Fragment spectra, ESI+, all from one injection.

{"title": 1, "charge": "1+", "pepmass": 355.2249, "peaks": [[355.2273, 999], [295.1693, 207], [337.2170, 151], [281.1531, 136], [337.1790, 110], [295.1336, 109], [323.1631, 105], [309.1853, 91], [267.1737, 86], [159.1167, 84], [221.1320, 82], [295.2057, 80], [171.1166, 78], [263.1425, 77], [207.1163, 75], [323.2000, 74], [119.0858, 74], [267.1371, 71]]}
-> Reads as metal adduct ion. It comes off at 722 s.

{"title": 2, "charge": "1+", "pepmass": 676.4988, "peaks": [[284.2948, 999, "C18H38NO+"], [460.3269, 503, "C24H46NO7+"], [482.4571, 335, "C30H60NO3+ (loss of C6H10O7)"], [266.2843, 202, "C18H36N+"], [60.0451, 198, "C2H6NO+"], [676.4991, 175, "precursor"], [500.4662, 142], [326.3053, 92, "C20H40NO2+"], [254.2840, 85, "C17H36N+"], [81.0705, 83, "C6H9+"], [95.0860, 82, "C7H11+"], [442.3170, 79, "C24H44NO6+"], [216.1957, 77, "C12H26NO2+"], [303.3380, 74], [236.0770, 67, "C8H14NO7+"], [109.1017, 66, "C8H13+"], [83.0862, 59, "C6H11+"], [367.3081, 59]]}
-> Ion C36H70NO10+, likely [M+H]+ of C36H69NO10; structure open. It comes off at 732 s.

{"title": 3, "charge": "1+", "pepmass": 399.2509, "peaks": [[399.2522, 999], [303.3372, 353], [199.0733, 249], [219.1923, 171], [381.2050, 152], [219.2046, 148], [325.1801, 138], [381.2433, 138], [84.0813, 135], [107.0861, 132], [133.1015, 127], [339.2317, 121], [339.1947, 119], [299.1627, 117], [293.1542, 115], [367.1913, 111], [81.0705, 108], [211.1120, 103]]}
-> Losses from the precursor: C2H4O2 to 339.2317. Fragments with one fitting formula: 133.1015 C10H13+, 107.0861 C8H11+, 84.0813 C5H10N+, 81.0705 C6H9+. It comes off at 733 s.

{"title": 4, "charge": "1+", "pepmass": 293.2110, "peaks": [[293.2104, 999, "precursor"], [123.0244, 134], [219.1381, 121, "C14H19O2+ (loss of C4H10O)"], [95.0861, 78, "C7H11+ (loss of C11H18O3)"], [275.2007, 69, "C18H27O2+ (loss of H2O)"], [81.0706, 64, "C6H9+"], [109.1017, 54, "C8H13+ (loss of C10H16O3)"], [111.0445, 47, "C6H7O2+ (loss of C12H22O)"], [121.1016, 46, "C9H13+ (loss of C9H16O3)"], [265.1593, 38], [261.1487, 38], [107.0860, 36, "C8H11+ (loss of C10H18O3)"], [233.1325, 35], [261.1677, 33], [135.1171, 33, "C10H15+ (loss of C8H14O3)"], [69.0706, 32, "C5H9+"], [123.1172, 32, "C9H15+ (loss of C9H14O3)"], [159.1170, 32, "C12H15+ (loss of C6H14O3)"]]}
-> The ion is C18H29O3+. It comes off at 738 s.
Ranked candidates for C18H28O3 [M+H]+: 0.06 FA 18:4+1O, CCC=CCC1C(=O)C=CC1CCCCCCCC(=O)O | 0.06 etherolenic acid, CCC=CC=COC=CC=CCCCCCCCC(=O)O | 0.04 colnelenic acid, CCC=CCC=CC=COC=CCCCCCCC(=O)O | 0.84 other

{"title": 5, "charge": "1+", "pepmass": 722.5043, "peaks": [[89.0603, 999, "C4H9O2+"], [133.0860, 882, "C6H13O3+"], [291.2321, 470, "C19H31O2+"], [247.2058, 384, "C17H27O+"], [71.0862, 328, "C5H11+"], [177.1123, 317, "C8H17O4+"], [87.0446, 249, "C4H7O2+"], [85.1018, 245, "C6H13+"], [121.0649, 179, "C8H9O+"], [57.0706, 152, "C4H9+"], [705.4784, 125, "C37H69O12+ (loss of NH3)"], [131.0705, 119, "C6H11O3+"], [722.5017, 118, "precursor"], [130.0865, 104], [147.0807, 100, "C10H11O+"], [165.0911, 93, "C10H13O2+"], [335.2576, 89], [149.0964, 85, "C10H13O+"]]}
-> Tentatively CCCCCCCCCc1ccc(OCCOCCOCCOCCOCCOCCOCCOCCOCCOCCOCCO)cc1 or a related isomer (C37H68O12, [M+NH4]+). Likely class: Phenol ethers. It comes off at 743 s.
Ranked candidates for C37H68O12 [M+NH4]+: 0.37 CCCCCCCCCc1ccc(OCCOCCOCCOCCOCCOCCOCCOCCOCCOCCOCCO)cc1 | 0.11 CCCCCCC(C)(C)c1ccc(OCCOCCOCCOCCOCCOCCOCCOCCOCCOCCOCCO)cc1 | 0.06 CCC(C)CCC(CC)c1ccc(OCCOCCOCCOCCOCCOCCOCCOCCOCCOCCOCCO)cc1 | 0.46 other

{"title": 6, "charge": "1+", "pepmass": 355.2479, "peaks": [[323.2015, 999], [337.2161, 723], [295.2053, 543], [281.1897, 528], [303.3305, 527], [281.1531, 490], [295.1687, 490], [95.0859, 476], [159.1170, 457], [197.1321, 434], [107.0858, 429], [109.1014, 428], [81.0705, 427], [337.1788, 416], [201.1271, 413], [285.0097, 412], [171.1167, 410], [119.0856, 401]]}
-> Tentative composition C20H35O5+. It comes off at 762 s.

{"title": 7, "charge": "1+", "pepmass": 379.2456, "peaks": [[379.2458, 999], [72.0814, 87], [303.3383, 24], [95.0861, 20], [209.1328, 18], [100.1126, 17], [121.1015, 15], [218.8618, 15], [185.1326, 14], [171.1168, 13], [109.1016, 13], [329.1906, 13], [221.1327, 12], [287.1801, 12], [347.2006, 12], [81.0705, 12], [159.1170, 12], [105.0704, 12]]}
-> Tentative composition C20H36NaO5+. This ion alone may not settle the call. It comes off at 778 s.

{"title": 8, "charge": "1+", "pepmass": 482.4049, "peaks": [[283.1750, 999, "C12H27O7+ (loss of C13H29N)"], [89.0603, 964], [170.1174, 688, "C9H16NO2+"], [133.0861, 657], [284.2942, 594], [95.0861, 407, "C7H11+"], [266.2847, 360], [177.1122, 276], [60.0451, 257], [81.0706, 255, "C6H9+"], [216.1965, 249, "C12H26NO2+"], [303.3357, 244], [97.1019, 238, "C7H13+"], [57.0707, 229, "C4H9+"], [107.0861, 228, "C8H11+"], [109.1016, 190, "C8H13+"], [69.0707, 188, "C5H9+"], [142.1232, 167]]}
-> The ion is C25H56NO7+. A better scan would help confirm this. It comes off at 782 s.

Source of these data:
Listed for the study as a whole: Synechococcus, environmental samples
Acquired on: Orbitrap QExactive HF
Preparation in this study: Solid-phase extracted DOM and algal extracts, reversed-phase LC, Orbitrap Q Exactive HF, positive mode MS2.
Run details: material: mixture of algal extract and marine DOM
Data set: DOM Interlab-LCMS 2021 - lab15
Tags: DOM, Interlab Study
Accession: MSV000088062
